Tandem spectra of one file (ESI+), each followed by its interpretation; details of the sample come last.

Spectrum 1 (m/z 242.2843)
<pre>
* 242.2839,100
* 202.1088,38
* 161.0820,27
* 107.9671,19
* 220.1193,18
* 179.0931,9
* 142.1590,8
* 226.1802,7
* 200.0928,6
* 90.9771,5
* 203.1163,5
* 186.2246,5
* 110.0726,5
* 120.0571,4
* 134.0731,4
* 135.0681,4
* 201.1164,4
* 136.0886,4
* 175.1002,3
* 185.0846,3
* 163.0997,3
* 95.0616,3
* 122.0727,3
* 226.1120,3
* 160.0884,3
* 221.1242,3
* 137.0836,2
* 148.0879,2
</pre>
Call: Ion formula probably C16H36N+. Some main peaks are unassigned, so the spectrum may be mixed. Observed at 453 s.

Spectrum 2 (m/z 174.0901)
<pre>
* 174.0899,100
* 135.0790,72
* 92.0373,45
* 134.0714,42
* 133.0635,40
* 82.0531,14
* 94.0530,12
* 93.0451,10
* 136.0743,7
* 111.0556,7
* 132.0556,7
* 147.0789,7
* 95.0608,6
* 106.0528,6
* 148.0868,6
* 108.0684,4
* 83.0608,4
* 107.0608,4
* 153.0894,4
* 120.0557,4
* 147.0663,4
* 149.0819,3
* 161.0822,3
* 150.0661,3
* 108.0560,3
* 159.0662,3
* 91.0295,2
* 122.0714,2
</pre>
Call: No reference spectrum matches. No formula scored well. By mass alone: 134.0714 C7H8N3+, 132.0556 C7H6N3+, 120.0557 C6H6N3+, 107.0608 C6H7N2+. Observed at 454 s.

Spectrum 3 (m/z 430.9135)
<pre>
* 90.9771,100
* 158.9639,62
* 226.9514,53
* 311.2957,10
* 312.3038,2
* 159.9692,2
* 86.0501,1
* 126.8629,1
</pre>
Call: Probably not a sample metabolite as such: salt cluster ion, C6H6O12Na7+. Confidence 0.84. Observed at 458 s.

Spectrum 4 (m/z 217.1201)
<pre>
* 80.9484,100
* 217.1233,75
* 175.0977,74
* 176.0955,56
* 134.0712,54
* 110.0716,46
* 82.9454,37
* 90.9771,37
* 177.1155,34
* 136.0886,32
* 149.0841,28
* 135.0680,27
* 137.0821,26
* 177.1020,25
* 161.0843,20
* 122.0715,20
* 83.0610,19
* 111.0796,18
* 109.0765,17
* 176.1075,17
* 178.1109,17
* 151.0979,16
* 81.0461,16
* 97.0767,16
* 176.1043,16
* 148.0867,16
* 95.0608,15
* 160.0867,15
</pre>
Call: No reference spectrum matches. No formula scored well. By mass alone: 160.0867 C9H10N3+, 148.0867 C8H10N3+, 134.0712 C7H8N3+, 122.0715 C6H8N3+, 110.0716 C5H8N3+, 109.0765 C6H9N2+, 97.0767 C5H9N2+, 95.0608 C5H7N2+, 83.0610 C4H7N2+. Often a marker: 110.0716 (histidine immonium); isomers are possible. Observed at 461 s.

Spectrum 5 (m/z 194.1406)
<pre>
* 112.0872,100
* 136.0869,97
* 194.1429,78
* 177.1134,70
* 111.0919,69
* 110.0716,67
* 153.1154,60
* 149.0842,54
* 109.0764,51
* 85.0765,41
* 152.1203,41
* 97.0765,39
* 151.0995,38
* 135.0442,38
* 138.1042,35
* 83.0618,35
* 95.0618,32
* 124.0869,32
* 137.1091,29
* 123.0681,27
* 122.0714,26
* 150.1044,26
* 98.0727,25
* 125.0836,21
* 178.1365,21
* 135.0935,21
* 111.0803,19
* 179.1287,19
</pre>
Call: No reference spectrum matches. No formula scored well. Neutral losses: NH3 to 177.1134, C2H7N to 149.0842. By mass alone: 136.0869 C7H10N3+, 124.0869 C6H10N3+, 122.0714 C6H8N3+, 112.0872 C5H10N3+, 111.0919 C6H11N2+, 110.0716 C5H8N3+, 109.0764 C6H9N2+, 97.0765 C5H9N2+, 85.0765 C4H9N2+. Often a marker: 110.0716 (histidine immonium); isomers are possible. Observed at 461 s.

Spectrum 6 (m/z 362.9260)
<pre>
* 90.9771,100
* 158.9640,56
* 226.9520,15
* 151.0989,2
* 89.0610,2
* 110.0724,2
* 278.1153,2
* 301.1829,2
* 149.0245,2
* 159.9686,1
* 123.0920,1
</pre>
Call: Probably not a sample metabolite as such: salt cluster ion, C5H5O10Na6+. Confidence 0.94. Observed at 453 s.

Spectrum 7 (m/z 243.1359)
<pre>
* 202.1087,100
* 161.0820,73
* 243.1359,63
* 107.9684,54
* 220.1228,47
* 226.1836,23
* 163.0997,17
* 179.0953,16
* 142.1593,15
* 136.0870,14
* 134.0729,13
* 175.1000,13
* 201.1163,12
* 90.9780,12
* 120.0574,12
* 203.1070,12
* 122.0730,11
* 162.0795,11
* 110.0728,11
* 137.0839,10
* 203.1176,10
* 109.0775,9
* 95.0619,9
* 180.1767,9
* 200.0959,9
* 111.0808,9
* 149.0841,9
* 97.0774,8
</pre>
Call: Composition C12H15N6+; not identified further. Another ion of the same compound would help confirm this. Observed at 457 s.

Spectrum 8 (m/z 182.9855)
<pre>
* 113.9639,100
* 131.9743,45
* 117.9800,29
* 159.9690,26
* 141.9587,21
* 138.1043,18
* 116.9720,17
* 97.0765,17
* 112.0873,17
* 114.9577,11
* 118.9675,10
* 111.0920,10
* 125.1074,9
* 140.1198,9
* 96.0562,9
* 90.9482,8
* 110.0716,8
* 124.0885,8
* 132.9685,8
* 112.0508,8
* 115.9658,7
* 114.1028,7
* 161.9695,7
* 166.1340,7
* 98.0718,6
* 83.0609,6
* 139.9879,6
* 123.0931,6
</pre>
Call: Reads as inorganic or metal-containing ion. Confidence 0.80. Observed at 451 s.

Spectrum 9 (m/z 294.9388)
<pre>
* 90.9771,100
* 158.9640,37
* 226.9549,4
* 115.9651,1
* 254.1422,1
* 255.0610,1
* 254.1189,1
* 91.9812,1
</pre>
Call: Reads as inorganic or metal-containing ion. Confidence 0.80. Observed at 457 s.

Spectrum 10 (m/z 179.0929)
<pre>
* 137.0821,100 <C6H9N4+ (loss of C2H2O)>
* 138.1023,35
* 136.0869,32 <C7H10N3+ (loss of HNCO)>
* 95.0608,27 <C5H7N2+ (loss of C3H4N2O)>
* 110.0716,27 <C5H8N3+ (loss of C3H3NO)>
* 112.0873,22 <C5H10N3+ (loss of C3HNO)>
* 179.0928,22 <precursor>
* 97.0764,19 <C5H9N2+ (loss of C3H2N2O)>
* 139.0975,16
* 162.1024,15
* 122.0714,15 <C6H8N3+ (loss of C2H3NO)>
* 111.0919,13 <C6H11N2+ (loss of C2N2O)>
* 116.9721,12
* 137.1063,11
* 161.0820,11 <C8H9N4+ (loss of H2O)>
* 139.0613,10 <C5H7N4O+ (loss of C3H4)>
* 96.0561,10 <C4H6N3+ (loss of C4H5NO)>
* 109.0764,10 <C6H9N2+ (loss of C2H2N2O)>
* 121.0761,9 <C7H9N2+ (loss of CH2N2O)>
* 163.0970,9
* 120.0559,8 <C6H6N3+ (loss of C2H5NO)>
* 81.0453,8 <C4H5N2+ (loss of C4H6N2O)>
* 138.0660,8 <C6H8N3O+ (loss of C2H3N)>
* 123.0918,7
* 83.0609,7 <C4H7N2+ (loss of C4H4N2O)>
* 138.0859,6
* 139.9880,6
* 164.1179,6
</pre>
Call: C8H11N4O+; most likely C8H10N4O as [M+H]+. No structure assigned. Confidence 0.82. Observed at 458 s.

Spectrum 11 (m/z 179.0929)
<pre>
* 137.0821,100 <C6H9N4+ (loss of C2H2O)>
* 138.1024,28
* 95.0609,27 <C5H7N2+ (loss of C3H4N2O)>
* 136.0870,23 <C7H10N3+ (loss of HNCO)>
* 179.0929,21 <precursor>
* 110.0717,20 <C5H8N3+ (loss of C3H3NO)>
* 97.0765,16 <C5H9N2+ (loss of C3H2N2O)>
* 112.0872,16 <C5H10N3+ (loss of C3HNO)>
* 116.9721,15
* 139.0978,13
* 122.0715,11 <C6H8N3+ (loss of C2H3NO)>
* 162.1024,11
* 111.0919,9 <C6H11N2+ (loss of C2N2O)>
* 109.0763,8 <C6H9N2+ (loss of C2H2N2O)>
* 139.0613,8 <C5H7N4O+ (loss of C3H4)>
* 137.1062,8
* 161.0820,8 <C8H9N4+ (loss of H2O)>
* 81.0453,8 <C4H5N2+ (loss of C4H6N2O)>
* 163.0976,7
* 139.9880,7
* 120.0561,7 <C6H6N3+ (loss of C2H5NO)>
* 96.0562,7 <C4H6N3+ (loss of C4H5NO)>
* 121.0763,7 <C7H9N2+ (loss of CH2N2O)>
* 138.0866,6
* 123.0918,6
* 138.0677,6
* 83.0611,5 <C4H7N2+ (loss of C4H4N2O)>
* 164.1180,5
</pre>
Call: C8H11N4O+; most likely C8H10N4O as [M+H]+. No structure assigned. Confidence 0.83. Observed at 449 s.

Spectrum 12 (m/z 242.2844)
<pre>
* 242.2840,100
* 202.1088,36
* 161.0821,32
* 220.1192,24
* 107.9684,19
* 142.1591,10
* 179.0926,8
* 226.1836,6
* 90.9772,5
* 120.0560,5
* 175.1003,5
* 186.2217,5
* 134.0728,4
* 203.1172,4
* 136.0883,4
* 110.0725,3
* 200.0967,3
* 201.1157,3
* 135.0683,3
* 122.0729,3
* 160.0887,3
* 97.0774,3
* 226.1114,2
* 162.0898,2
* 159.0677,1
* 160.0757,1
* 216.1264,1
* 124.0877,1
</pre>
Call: Ion formula probably C16H36N+. Some main peaks are unassigned, so the spectrum may be mixed. Observed at 459 s.

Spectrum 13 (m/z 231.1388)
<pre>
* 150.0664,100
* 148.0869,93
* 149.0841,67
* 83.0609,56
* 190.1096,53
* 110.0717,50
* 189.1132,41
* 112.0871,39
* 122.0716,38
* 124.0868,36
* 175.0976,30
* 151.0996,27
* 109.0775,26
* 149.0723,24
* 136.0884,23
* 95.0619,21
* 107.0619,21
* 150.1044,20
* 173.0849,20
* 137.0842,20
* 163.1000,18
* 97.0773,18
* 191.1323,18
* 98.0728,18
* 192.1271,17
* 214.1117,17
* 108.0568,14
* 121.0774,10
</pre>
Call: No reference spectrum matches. No formula scored well. Neutral losses: NH3 to 214.1117. By mass alone: 124.0868 C6H10N3+, 112.0871 C5H10N3+, 110.0717 C5H8N3+, 83.0609 C4H7N2+. Often a marker: 110.0717 (histidine immonium); isomers are possible. Observed at 451 s.

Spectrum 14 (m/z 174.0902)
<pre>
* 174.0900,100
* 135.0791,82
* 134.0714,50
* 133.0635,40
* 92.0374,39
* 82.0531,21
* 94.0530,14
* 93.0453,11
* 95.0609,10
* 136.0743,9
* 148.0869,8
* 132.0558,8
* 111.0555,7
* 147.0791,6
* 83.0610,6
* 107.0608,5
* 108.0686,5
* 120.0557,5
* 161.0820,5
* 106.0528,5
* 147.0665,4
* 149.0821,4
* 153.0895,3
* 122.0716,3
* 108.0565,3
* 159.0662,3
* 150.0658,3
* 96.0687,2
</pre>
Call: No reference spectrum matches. No formula scored well. By mass alone: 134.0714 C7H8N3+, 132.0558 C7H6N3+, 120.0557 C6H6N3+, 107.0608 C6H7N2+. Observed at 462 s.

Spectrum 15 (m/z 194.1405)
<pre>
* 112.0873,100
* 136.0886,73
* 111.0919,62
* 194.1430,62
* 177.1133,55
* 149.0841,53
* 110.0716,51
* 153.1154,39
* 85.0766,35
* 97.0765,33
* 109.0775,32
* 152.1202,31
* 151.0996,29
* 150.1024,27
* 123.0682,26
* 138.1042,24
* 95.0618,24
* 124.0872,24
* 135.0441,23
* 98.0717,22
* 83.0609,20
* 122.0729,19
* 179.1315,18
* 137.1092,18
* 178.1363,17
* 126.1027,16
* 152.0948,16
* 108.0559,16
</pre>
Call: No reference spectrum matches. No formula scored well. Neutral losses: NH3 to 177.1133, C3H6 to 152.0948, C2H7N to 149.0841. By mass alone: 150.1024 C8H12N3+, 126.1027 C6H12N3+, 124.0872 C6H10N3+, 112.0873 C5H10N3+, 111.0919 C6H11N2+, 110.0716 C5H8N3+, 108.0559 C5H6N3+, 98.0717 C4H8N3+, 97.0765 C5H9N2+, 85.0766 C4H9N2+, 83.0609 C4H7N2+. Often a marker: 110.0716 (histidine immonium); isomers are possible. Observed at 454 s.

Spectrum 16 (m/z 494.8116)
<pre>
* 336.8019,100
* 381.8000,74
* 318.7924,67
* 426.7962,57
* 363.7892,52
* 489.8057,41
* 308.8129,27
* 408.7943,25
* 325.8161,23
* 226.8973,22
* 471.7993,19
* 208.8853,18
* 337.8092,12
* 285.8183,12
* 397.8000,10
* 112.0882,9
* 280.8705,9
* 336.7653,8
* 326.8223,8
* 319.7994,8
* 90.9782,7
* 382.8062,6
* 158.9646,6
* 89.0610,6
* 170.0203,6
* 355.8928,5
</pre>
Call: Reads as inorganic or metal-containing ion. Confidence 0.80. Observed at 458 s.

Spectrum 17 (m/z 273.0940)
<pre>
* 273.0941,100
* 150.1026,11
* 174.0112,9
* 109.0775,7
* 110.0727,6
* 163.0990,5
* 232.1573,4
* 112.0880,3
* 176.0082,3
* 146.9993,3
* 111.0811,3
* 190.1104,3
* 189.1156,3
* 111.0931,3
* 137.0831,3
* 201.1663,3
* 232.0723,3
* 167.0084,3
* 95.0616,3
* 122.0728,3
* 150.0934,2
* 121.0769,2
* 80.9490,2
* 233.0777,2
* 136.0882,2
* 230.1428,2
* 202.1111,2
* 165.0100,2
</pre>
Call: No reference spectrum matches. No formula scored well. By mass alone: 150.1026 C8H12N3+, 111.0811 C7H11O+. Observed at 462 s.

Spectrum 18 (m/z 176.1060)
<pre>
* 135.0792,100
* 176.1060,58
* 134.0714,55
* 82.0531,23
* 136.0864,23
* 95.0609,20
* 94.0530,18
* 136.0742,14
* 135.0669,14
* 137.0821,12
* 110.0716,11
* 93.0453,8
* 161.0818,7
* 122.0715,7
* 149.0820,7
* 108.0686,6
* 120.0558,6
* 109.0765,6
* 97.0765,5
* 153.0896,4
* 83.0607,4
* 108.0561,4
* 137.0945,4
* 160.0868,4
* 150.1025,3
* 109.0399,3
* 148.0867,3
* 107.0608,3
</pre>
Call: Ion formula probably C11H14NO+. A better scan would help confirm this. Observed at 451 s.

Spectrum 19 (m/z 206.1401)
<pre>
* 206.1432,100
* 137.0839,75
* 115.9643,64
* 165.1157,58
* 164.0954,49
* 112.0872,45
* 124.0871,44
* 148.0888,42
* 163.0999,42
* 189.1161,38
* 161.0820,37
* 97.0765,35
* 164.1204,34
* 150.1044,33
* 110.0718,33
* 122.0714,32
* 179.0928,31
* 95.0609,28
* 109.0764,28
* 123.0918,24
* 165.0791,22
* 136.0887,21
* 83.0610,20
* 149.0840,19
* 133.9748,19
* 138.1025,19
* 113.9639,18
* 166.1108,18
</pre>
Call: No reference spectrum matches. No formula scored well. Neutral losses: C2H7N to 161.0820. By mass alone: 138.1025 C7H12N3+, 124.0871 C6H10N3+, 122.0714 C6H8N3+, 112.0872 C5H10N3+, 109.0764 C6H9N2+, 97.0765 C5H9N2+, 95.0609 C5H7N2+, 83.0610 C4H7N2+. Observed at 461 s.

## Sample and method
Source given for the study: environmental samples
MS platform: Q-Exactive
Preparation in this study: Swabs of environmental surfaces, extracted and analysed by untargeted LC-MS/MS on a Q-Exactive.
Run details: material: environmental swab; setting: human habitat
Title: MS Human Habitat Group 2
